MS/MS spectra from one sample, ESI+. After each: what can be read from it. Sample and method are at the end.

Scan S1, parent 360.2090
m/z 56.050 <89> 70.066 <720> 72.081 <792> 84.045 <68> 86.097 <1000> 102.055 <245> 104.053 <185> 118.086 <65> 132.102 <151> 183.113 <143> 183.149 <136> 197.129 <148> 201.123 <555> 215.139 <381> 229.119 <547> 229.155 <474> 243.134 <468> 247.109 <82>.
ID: Fragments with one fitting formula: 132.102 C6H14NO2+, 118.086 C5H12NO2+, 102.055 C4H8NO2+, 86.097 C5H12N+, 84.045 C4H6NO+, 72.081 C4H10N+, 70.066 C4H8N+, 56.050 C3H6N+. No confident formula. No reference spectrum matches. Retention 2.8 min.

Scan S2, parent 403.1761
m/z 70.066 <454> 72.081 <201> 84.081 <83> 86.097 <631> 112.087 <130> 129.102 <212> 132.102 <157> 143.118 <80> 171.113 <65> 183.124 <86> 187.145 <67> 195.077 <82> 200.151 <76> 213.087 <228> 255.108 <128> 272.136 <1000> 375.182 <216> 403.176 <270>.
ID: Ion formula probably C15H27N6O5S+. Estimated probability 0.64. Retention 2.9 min.
Candidates for C15H28N6O6S [M+H-H2O]+, with the chance of each: 0.47 Arg-Asp-Met, CSCCC(NC(=O)C(CC(=O)O)NC(=O)C(N)CCCN=C(N)N)C(=O)O | 0.53 none of these
Fragment ions: 403.176 precursor | 375.182 C14H27N6O4S+ | 272.136 C10H18N5O4+ | 213.087 C9H13N2O4+ | 200.151 C8H18N5O+ | 195.077 C9H11N2O3+ | 187.145 C9H19N2O2+ | 183.124 C8H15N4O+ | 171.113 C8H15N2O2+ | 143.118 C7H15N2O+ | 132.102 C6H14NO2+ | 129.102 C6H13N2O+ | 112.087 C5H10N3+ | 86.097 C5H12N+ | 84.081 C5H10N+ | 72.081 C4H10N+ | 70.066 C4H8N+

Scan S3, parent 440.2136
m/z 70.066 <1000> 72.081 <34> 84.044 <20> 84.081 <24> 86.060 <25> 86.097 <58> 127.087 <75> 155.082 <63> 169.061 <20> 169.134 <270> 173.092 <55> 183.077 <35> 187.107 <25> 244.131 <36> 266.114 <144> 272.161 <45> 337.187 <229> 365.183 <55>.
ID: Ion C19H30N5O7+, likely [M+H]+ of C19H29N5O7; structure open. A better scan would help confirm this. Estimated probability 0.86. Retention 2.8 min.
Candidates for C19H29N5O7 [M+H]+, with the chance of each: 0.18 CC(C)C(NC(=O)C1CCCN1C(=O)CNC(=O)C1CCC(=O)N1)C(=O)NCC(=O)O (in silico) | 0.82 none of these
Fragment ions: 337.187 C16H25N4O4+ | 272.161 C12H22N3O4+ | 266.114 C12H16N3O4+ | 173.092 C7H13N2O3+ | 169.134 C9H17N2O+ | 155.082 C7H11N2O2+ | 127.087 C6H11N2O+ | 86.097 C5H12N+ | 70.066 C4H8N+

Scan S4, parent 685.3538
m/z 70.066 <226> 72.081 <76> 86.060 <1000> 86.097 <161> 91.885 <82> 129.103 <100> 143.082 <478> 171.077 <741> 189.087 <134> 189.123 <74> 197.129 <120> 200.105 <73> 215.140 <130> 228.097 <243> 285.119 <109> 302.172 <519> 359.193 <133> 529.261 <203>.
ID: Fragments with one fitting formula: 171.077 C7H11N2O3+, 143.082 C6H11N2O2+, 129.103 C6H13N2O+, 86.097 C5H12N+, 86.060 C4H8NO+, 72.081 C4H10N+, 70.066 C4H8N+. No confident formula. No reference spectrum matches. Retention 3.1 min.

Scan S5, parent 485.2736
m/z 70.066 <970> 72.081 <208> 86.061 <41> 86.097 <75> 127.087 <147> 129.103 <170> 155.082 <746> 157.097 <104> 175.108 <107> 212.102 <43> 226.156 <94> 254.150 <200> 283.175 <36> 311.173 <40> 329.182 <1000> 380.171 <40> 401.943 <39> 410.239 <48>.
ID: Ion C21H37N6O7+, likely [M+H]+ of C21H36N6O7; structure open. A better scan would help confirm this. Estimated probability 0.71. Retention 2.7 min.
Fragment ions: 410.239 C19H32N5O5+ | 329.182 C14H25N4O5+ | 254.150 C12H20N3O3+ | 226.156 C11H20N3O2+ | 175.108 C7H15N2O3+ | 157.097 C7H13N2O2+ | 155.082 C7H11N2O2+ | 129.103 C6H13N2O+ | 127.087 C6H11N2O+ | 86.097 C5H12N+ | 86.061 C4H8NO+ | 72.081 C4H10N+ | 70.066 C4H8N+

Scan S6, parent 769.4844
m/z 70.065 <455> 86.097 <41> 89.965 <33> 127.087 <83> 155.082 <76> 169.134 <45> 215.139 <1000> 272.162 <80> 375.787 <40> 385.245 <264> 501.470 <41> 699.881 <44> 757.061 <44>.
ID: Ion formula probably C36H65N8O10+. Estimated probability 0.77. Retention 3.2 min.
Candidates for C18H32N4O5 [2M+H]+, with the chance of each: 0.15 CC(C)CC(N)C(=O)NCC(=O)N1CCCC1C(=O)NC(C(=O)O)C(C)C (in silico) | 0.85 none of these
Fragment ions: 272.162 C13H18N7+ | 215.139 C10H19N2O3+ | 169.134 C9H17N2O+ | 155.082 C7H11N2O2+ | 127.087 C6H11N2O+ | 86.097 C5H12N+ | 70.065 C4H8N+

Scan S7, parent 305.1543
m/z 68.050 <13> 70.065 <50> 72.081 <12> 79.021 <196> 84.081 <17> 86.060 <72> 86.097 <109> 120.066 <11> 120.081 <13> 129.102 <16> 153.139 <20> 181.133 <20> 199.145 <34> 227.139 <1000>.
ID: Fragments with one fitting formula: 86.097 C5H12N+, 86.060 C4H8NO+, 70.065 C4H8N+. Formula candidates: C13H25N2O4S+ 0.13. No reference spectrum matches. Retention 3.2 min.

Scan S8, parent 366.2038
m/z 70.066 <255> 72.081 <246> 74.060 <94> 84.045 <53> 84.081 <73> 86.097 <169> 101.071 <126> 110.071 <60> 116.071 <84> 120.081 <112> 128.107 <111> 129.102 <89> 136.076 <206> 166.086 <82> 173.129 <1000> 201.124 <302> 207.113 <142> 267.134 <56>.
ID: Tentatively Thr-Val-Phe, CC(C)C(NC(=O)C(N)C(C)O)C(=O)NC(Cc1ccccc1)C(=O)O or a related isomer (C18H27N3O5, [M+H]+). Likely class: Polypeptides. Estimated probability 0.60. Retention 3.2 min.
Candidates for C18H27N3O5 [M+H]+, with the chance of each: 0.60 Thr-Val-Phe, CC(C)C(NC(=O)C(N)C(C)O)C(=O)NC(Cc1ccccc1)C(=O)O | 0.03 Val-Thr-Phe, CC(C)C(N)C(=O)NC(C(=O)NC(Cc1ccccc1)C(=O)O)C(C)O | 0.37 none of these
Fragment ions: 267.134 C13H19N2O4+ | 207.113 C11H15N2O2+ | 201.124 C9H17N2O3+ | 173.129 C8H17N2O2+ | 166.086 C9H12NO2+ | 136.076 C8H10NO+ | 129.102 C6H13N2O+ | 128.107 C7H14NO+ | 120.081 C8H10N+ | 116.071 C5H10NO2+ | 110.071 C5H8N3+ | 101.071 C4H9N2O+ | 86.097 C5H12N+ | 84.081 C5H10N+ | 84.045 C4H6NO+ | 74.060 C3H8NO+ | 72.081 C4H10N+ | 70.066 C4H8N+

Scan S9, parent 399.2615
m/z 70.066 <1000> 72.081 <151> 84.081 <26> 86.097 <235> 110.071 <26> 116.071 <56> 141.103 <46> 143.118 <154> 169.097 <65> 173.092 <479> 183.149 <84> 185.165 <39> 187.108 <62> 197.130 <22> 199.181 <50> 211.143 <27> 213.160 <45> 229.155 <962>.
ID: Ion C19H35N4O5+, likely [M+H]+ of C19H34N4O5; structure open. Estimated probability 0.85. Retention 2.8 min.
Fragment ions: 229.155 C11H21N2O3+ | 213.160 C11H21N2O2+ | 199.181 C11H23N2O+ | 187.108 C8H15N2O3+ | 183.149 C10H19N2O+ | 173.092 C7H13N2O3+ | 169.097 C8H13N2O2+ | 143.118 C7H15N2O+ | 141.103 C7H13N2O+ | 116.071 C5H10NO2+ | 86.097 C5H12N+ | 72.081 C4H10N+ | 70.066 C4H8N+

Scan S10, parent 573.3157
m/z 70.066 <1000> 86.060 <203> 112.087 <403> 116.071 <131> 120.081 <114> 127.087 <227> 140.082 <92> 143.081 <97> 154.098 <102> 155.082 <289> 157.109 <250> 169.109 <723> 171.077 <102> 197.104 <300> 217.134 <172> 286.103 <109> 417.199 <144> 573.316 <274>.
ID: Tentatively NC(N)=NCCCC(N)C(=O)NCC(=O)N1CCCC1C(=O)NC(Cc1ccccc1)C(=O)N1CCCC1C(=O)O or a related isomer (C27H40N8O6, [M+H]+). Estimated probability 0.52. Retention 3.0 min.
Candidates for C27H40N8O6 [M+H]+, with the chance of each: 0.42 NC(N)=NCCCC(N)C(=O)NCC(=O)N1CCCC1C(=O)NC(Cc1ccccc1)C(=O)N1CCCC1C(=O)O | 0.58 none of these
Fragment ions: 573.316 precursor | 417.199 C18H25N8O4+ | 286.103 C11H16N3O6+ | 217.134 C13H17N2O+ | 197.104 C8H13N4O2+ | 171.077 C7H11N2O3+ | 169.109 C7H13N4O+ | 157.109 C6H13N4O+ | 155.082 C7H11N2O2+ | 154.098 C7H12N3O+ | 143.081 C6H11N2O2+ | 140.082 C6H10N3O+ | 127.087 C6H11N2O+ | 120.081 C8H10N+ | 116.071 C5H10NO2+ | 112.087 C5H10N3+ | 86.060 C4H8NO+ | 70.066 C4H8N+

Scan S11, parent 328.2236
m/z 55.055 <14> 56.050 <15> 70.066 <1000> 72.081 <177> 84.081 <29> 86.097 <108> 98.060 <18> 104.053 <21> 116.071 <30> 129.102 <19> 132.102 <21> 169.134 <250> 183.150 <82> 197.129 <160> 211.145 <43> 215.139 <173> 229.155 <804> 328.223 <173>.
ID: Tentatively Diprotin B, CC(C)CC(NC(=O)C1CCCN1C(=O)C(N)C(C)C)C(=O)O or a related isomer (C16H29N3O4, [M+H]+). Estimated probability 0.52. Retention 2.9 min.
Candidates for C16H29N3O4 [M+H]+, with the chance of each: 0.30 Diprotin B, CC(C)CC(NC(=O)C1CCCN1C(=O)C(N)C(C)C)C(=O)O | 0.11 CCC(C)C(NC(=O)C1CCCN1C(=O)C(N)C(C)C)C(=O)O | 0.59 none of these
Fragment ions: 328.223 precursor | 229.155 C11H21N2O3+ | 215.139 C10H19N2O3+ | 211.145 C11H19N2O2+ | 197.129 C10H17N2O2+ | 183.150 C10H19N2O+ | 169.134 C9H17N2O+ | 86.097 C5H12N+ | 72.081 C4H10N+ | 70.066 C4H8N+

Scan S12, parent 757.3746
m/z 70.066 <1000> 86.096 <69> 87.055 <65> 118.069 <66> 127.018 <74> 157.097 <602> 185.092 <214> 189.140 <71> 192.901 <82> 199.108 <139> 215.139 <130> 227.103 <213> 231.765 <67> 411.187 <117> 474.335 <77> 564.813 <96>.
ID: Ion C32H53N8O13+, likely [M+H]+ of C32H52N8O13; structure open. Estimated probability 0.73. Retention 3.1 min.
Fragment ions: 215.139 C10H19N2O3+ | 199.108 C9H15N2O3+ | 185.092 C8H13N2O3+ | 157.097 C7H13N2O2+ | 87.055 C3H7N2O+ | 86.096 C5H12N+ | 70.066 C4H8N+

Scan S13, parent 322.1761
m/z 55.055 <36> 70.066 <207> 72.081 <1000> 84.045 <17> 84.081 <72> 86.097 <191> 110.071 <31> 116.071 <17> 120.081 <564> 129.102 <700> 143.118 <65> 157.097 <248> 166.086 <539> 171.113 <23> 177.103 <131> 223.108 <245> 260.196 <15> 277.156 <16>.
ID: Tentatively Val-Gly-Phe, CC(C)C(N)C(=O)NCC(=O)NC(Cc1ccccc1)C(=O)O or a related isomer (C16H23N3O4, [M+H]+). Estimated probability 0.68. Retention 3.2 min.
Candidates for C16H23N3O4 [M+H]+, with the chance of each: 0.68 Val-Gly-Phe, CC(C)C(N)C(=O)NCC(=O)NC(Cc1ccccc1)C(=O)O | 0.32 none of these
Fragment ions: 223.108 C11H15N2O3+ | 177.103 C10H13N2O+ | 166.086 C9H12NO2+ | 157.097 C7H13N2O2+ | 143.118 C7H15N2O+ | 129.102 C6H13N2O+ | 120.081 C8H10N+ | 86.097 C5H12N+ | 84.081 C5H10N+ | 72.081 C4H10N+ | 70.066 C4H8N+

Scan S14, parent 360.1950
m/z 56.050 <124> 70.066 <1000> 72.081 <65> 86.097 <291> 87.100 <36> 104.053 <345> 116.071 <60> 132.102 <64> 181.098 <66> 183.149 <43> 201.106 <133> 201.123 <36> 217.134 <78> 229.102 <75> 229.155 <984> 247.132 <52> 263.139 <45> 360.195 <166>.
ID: Ion C16H30N3O4S+, likely [M+H]+ of C16H29N3O4S; structure open. Likely class: Carboxylic acids and derivatives. Estimated probability 0.89. Retention 3.1 min.
Candidates for C16H29N3O4S [M+H]+, with the chance of each: 0.20 Met-Pro-Leu, CSCCC(N)C(=O)N1CCCC1C(=O)NC(CC(C)C)C(=O)O | 0.17 Met-Pro-Ile, CCC(C)C(NC(=O)C1CCCN1C(=O)C(N)CCSC)C(=O)O | 0.63 none of these
Fragment ions: 360.195 precursor | 263.139 C14H19N2O3+ | 247.132 C15H19O3+ | 229.155 C11H21N2O3+ | 217.134 C13H17N2O+ | 201.106 C9H17N2OS+ | 183.149 C10H19N2O+ | 181.098 C9H13N2O2+ | 132.102 C6H14NO2+ | 116.071 C5H10NO2+ | 104.053 C4H10NS+ | 86.097 C5H12N+ | 72.081 C4H10N+ | 70.066 C4H8N+ | 56.050 C3H6N+

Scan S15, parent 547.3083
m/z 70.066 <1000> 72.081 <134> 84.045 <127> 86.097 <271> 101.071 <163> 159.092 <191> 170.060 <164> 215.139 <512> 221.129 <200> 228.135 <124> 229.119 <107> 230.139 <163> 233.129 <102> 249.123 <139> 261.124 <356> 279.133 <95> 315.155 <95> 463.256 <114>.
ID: Ion formula probably C23H43N6O9+. This ion alone may not settle the call. Estimated probability 0.62. Retention 3.2 min.
Fragment ions: 315.155 C14H23N2O6+ | 261.124 C14H17N2O3+ | 249.123 C13H17N2O3+ | 233.129 C13H17N2O2+ | 230.139 C11H20NO4+ | 228.135 C10H18N3O3+ | 221.129 C12H17N2O2+ | 215.139 C10H19N2O3+ | 170.060 C11H8NO+ | 159.092 C10H11N2+ | 101.071 C4H9N2O+ | 86.097 C5H12N+ | 84.045 C4H6NO+ | 72.081 C4H10N+ | 70.066 C4H8N+

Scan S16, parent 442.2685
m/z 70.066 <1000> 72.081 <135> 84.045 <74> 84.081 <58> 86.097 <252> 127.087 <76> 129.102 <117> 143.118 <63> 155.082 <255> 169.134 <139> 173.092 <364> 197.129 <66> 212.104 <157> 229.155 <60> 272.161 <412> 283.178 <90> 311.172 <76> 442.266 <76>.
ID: Tentatively CCC(C)C(N)C(=O)N1CCCC1C(=O)NCC(=O)NC(C(=O)NCC(=O)O)C(C)C or a related isomer (C20H35N5O6, [M+H]+). Estimated probability 0.51. Retention 3.0 min.
Fragment ions: 442.266 precursor | 311.172 C14H23N4O4+ | 272.161 C12H22N3O4+ | 229.155 C11H21N2O3+ | 212.104 C9H14N3O3+ | 197.129 C10H17N2O2+ | 173.092 C7H13N2O3+ | 169.134 C9H17N2O+ | 155.082 C7H11N2O2+ | 143.118 C7H15N2O+ | 129.102 C6H13N2O+ | 127.087 C6H11N2O+ | 86.097 C5H12N+ | 84.081 C5H10N+ | 84.045 C4H6NO+ | 72.081 C4H10N+ | 70.066 C4H8N+

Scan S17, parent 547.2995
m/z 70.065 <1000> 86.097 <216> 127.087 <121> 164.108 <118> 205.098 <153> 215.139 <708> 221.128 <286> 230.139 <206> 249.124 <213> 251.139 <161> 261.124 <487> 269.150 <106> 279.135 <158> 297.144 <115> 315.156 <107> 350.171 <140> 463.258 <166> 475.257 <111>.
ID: Fragments with one fitting formula: 127.087 C6H11N2O+, 86.097 C5H12N+, 70.065 C4H8N+. Formula candidates: C27H44N2NaO8+ 0.09. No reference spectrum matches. Retention 2.9 min.

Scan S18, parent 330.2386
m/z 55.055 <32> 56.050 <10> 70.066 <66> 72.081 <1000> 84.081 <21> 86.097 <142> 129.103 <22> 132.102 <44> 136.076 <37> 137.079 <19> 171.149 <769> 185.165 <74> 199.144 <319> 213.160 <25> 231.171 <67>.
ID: Ion C16H32N3O4+, likely [M+H]+ of C16H31N3O4; structure open. Estimated probability 0.99. Retention 3.1 min.
Candidates for C16H31N3O4 [M+H]+, with the chance of each: 0.29 Val-Val-Leu, CC(C)CC(NC(=O)C(NC(=O)C(N)C(C)C)C(C)C)C(=O)O | 0.18 Val-Val-Ile, CCC(C)C(NC(=O)C(NC(=O)C(N)C(C)C)C(C)C)C(=O)O | 0.53 none of these
Fragment ions: 231.171 C11H23N2O3+ | 199.144 C10H19N2O2+ | 185.165 C10H21N2O+ | 171.149 C9H19N2O+ | 132.102 C6H14NO2+ | 86.097 C5H12N+ | 72.081 C4H10N+ | 70.066 C4H8N+

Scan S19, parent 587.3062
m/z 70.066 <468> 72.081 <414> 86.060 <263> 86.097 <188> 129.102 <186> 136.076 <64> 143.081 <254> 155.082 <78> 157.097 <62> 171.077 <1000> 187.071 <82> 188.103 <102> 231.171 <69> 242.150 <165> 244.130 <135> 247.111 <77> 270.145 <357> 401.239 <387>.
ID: Ion formula probably C25H43N6O10+. Estimated probability 0.53. Retention 3.2 min.
Fragment ions: 270.145 C12H20N3O4+ | 247.111 C18H15O+ | 244.130 C10H18N3O4+ | 242.150 C11H20N3O3+ | 231.171 C11H23N2O3+ | 188.103 C7H14N3O3+ | 187.071 C7H11N2O4+ | 171.077 C7H11N2O3+ | 157.097 C7H13N2O2+ | 155.082 C7H11N2O2+ | 143.081 C6H11N2O2+ | 136.076 C8H10NO+ | 129.102 C6H13N2O+ | 86.097 C5H12N+ | 86.060 C4H8NO+ | 72.081 C4H10N+ | 70.066 C4H8N+

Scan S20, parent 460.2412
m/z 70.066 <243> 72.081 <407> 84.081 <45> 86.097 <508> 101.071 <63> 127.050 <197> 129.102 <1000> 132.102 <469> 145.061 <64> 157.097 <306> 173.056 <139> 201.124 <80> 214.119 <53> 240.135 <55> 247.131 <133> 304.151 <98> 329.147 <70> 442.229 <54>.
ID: Ion C19H34N5O8+, likely [M+H]+ of C19H33N5O8; structure open. Estimated probability 0.88. Retention 3.2 min.
Candidates for C19H33N5O8 [M+H]+, with the chance of each: 0.12 CC(C)CC(NC(=O)C(CC(=O)O)NC(=O)CNC(=O)C(NC(=O)CN)C(C)C)C(=O)O (in silico) | 0.88 none of these
Fragment ions: 442.229 C19H32N5O7+ | 304.151 C12H22N3O6+ | 240.135 C11H18N3O3+ | 214.119 C9H16N3O3+ | 201.124 C9H17N2O3+ | 173.056 C6H9N2O4+ | 157.097 C7H13N2O2+ | 145.061 C5H9N2O3+ | 132.102 C6H14NO2+ | 129.102 C6H13N2O+ | 127.050 C5H7N2O2+ | 101.071 C4H9N2O+ | 86.097 C5H12N+ | 84.081 C5H10N+ | 72.081 C4H10N+ | 70.066 C4H8N+

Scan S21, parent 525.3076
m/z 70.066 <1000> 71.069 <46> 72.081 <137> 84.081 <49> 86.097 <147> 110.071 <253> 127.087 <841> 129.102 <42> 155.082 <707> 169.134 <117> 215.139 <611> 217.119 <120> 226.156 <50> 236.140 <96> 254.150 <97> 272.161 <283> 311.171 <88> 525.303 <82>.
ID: Fragments with one fitting formula: 169.134 C9H17N2O+, 155.082 C7H11N2O2+, 127.087 C6H11N2O+, 110.071 C5H8N3+, 86.097 C5H12N+, 72.081 C4H10N+, 70.066 C4H8N+. Formula candidates: C29H41N4O5+ 0.15. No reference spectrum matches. Retention 3.3 min.

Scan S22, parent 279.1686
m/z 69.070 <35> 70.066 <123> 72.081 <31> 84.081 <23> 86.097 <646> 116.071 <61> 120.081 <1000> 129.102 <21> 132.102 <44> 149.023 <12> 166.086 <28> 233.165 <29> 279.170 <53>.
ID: Fragments with one fitting formula: 120.081 C8H10N+, 116.071 C5H10NO2+, 86.097 C5H12N+, 70.066 C4H8N+. No confident formula. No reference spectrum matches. Retention 3.0 min.

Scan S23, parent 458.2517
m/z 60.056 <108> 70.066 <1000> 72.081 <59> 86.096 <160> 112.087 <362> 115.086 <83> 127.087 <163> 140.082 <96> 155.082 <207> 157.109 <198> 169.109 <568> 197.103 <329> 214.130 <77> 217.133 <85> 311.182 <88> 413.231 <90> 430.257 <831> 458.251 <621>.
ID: Ion formula probably C22H32N7O4+. Likely class: Carboxylic acids and derivatives. Estimated probability 0.80. Retention 3.0 min.
Candidates for C22H31N7O4 [M+H]+, with the chance of each: 0.08 N=C(N)NCCCC1NC(=O)CNC(=O)C2CCCN2C(=O)C(Cc2ccccc2)NC1=O (in silico) | 0.04 N=C(N)NCCCC1NC(=O)C(Cc2ccccc2)NC(=O)C2CCCN2C(=O)CNC1=O (in silico) | 0.88 none of these
Fragment ions: 458.251 precursor | 430.257 C21H32N7O3+ | 413.231 C21H29N6O3+ | 311.182 C13H23N6O3+ | 217.133 C13H17N2O+ | 214.130 C8H16N5O2+ | 197.103 C8H13N4O2+ | 169.109 C7H13N4O+ | 157.109 C6H13N4O+ | 155.082 C7H11N2O2+ | 140.082 C6H10N3O+ | 127.087 C6H11N2O+ | 115.086 C5H11N2O+ | 112.087 C5H10N3+ | 86.096 C5H12N+ | 72.081 C4H10N+ | 70.066 C4H8N+

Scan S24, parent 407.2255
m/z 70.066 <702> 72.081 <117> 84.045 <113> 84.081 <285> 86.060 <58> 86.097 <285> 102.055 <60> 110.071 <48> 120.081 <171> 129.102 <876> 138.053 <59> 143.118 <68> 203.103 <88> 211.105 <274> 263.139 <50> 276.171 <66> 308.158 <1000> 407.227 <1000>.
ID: Ion C18H32N4NaO5+, likely [M+Na]+ of C18H32N4O5; structure open. Estimated probability 0.82. Retention 3.2 min.
Fragment ions: 407.227 precursor | 308.158 C13H23N3NaO4+ | 276.171 C15H22N3O2+ | 263.139 C14H19N2O3+ | 211.105 C8H16N2NaO3+ | 203.103 C8H15N2O4+ | 143.118 C7H15N2O+ | 138.053 C5H9NNaO2+ | 129.102 C6H13N2O+ | 120.081 C8H10N+ | 110.071 C5H8N3+ | 102.055 C4H8NO2+ | 86.097 C5H12N+ | 86.060 C4H8NO+ | 84.081 C5H10N+ | 84.045 C4H6NO+ | 72.081 C4H10N+ | 70.066 C4H8N+

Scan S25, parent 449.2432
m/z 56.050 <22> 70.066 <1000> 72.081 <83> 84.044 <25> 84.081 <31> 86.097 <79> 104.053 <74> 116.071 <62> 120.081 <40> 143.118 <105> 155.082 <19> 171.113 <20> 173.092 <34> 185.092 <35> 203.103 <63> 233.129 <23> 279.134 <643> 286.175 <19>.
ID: Fragments with one fitting formula: 143.118 C7H15N2O+, 116.071 C5H10NO2+, 86.097 C5H12N+, 72.081 C4H10N+, 70.066 C4H8N+. No confident formula. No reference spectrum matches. Retention 2.9 min.

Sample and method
MS platform: Q Exactive
Preparation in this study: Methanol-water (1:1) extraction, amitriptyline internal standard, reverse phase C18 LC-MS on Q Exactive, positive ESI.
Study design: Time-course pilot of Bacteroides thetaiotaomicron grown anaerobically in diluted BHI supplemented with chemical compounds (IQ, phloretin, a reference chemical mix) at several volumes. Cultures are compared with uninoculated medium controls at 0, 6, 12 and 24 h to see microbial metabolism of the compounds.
Sample: treatment: IQ; run type: medium control; medium: diluted BHI; time: 6 h; method: C18 reverse phase, positive ESI, Q Exactive; setting: anaerobic; extract: methanol-water (1:1)
Study: Bacteroides thetaiotaomicron
Accession: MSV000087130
